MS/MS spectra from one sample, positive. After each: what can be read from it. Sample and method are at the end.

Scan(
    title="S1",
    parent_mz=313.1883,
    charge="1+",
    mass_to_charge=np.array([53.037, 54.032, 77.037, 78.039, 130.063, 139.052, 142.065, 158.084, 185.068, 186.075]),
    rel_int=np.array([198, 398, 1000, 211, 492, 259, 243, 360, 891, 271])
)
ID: Tentative composition C19H25N2O2+. This scan alone may not settle the call. Some main peaks are unassigned, so the spectrum may be mixed. Retention time: 1.6 min.

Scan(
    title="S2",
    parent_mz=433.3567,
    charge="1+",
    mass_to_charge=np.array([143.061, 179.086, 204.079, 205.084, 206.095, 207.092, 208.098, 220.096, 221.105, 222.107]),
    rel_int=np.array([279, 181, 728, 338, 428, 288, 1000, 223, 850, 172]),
    annotation=["C9H7N2+", "C14H11+", "C15H10N+", "", "C15H12N+", "C14H11N2+", "", "", "C15H13N2+", ""]
)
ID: C30H45N2+; most likely C30H44N2 as [M+H]+. No structure assigned. Retention time: 3.4 min.

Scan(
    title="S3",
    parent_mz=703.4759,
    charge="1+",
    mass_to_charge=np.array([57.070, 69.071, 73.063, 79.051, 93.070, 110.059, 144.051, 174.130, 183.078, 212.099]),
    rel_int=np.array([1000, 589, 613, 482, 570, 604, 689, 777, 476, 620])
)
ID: Fragments with one fitting formula: 93.070 C7H9+, 69.071 C5H9+, 57.070 C4H9+. Retention time: 2.9 min.

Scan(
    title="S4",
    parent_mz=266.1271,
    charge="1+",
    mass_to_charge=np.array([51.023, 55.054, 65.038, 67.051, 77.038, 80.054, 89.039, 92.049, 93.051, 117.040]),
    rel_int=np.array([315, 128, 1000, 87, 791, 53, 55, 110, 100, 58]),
    annotation=["C4H3+", "C4H7+", "C5H5+", "", "C6H5+", "", "C7H5+", "C6H6N+", "", ""]
)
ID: C16H16N3O+; most likely C16H15N3O as [M+H]+. No structure assigned. Retention time: 1.2 min.

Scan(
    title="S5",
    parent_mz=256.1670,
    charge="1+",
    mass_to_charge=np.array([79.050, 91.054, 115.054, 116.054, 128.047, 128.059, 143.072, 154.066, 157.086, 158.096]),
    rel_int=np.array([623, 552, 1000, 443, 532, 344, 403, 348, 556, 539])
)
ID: Tentative composition C17H22NO+. This scan alone may not settle the call. Some main peaks are unassigned, so the spectrum may be mixed. Retention time: 1.3 min.

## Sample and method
Organism: Antarctic bacteria
Instrument: Agilent QTOF
Study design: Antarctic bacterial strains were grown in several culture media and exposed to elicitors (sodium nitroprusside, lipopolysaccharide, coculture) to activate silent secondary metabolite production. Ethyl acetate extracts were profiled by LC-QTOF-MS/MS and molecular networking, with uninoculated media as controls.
Medium: ES
Study: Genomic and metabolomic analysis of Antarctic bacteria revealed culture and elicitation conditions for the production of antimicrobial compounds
Tags: Metabolome, Antarctic, Bacteria
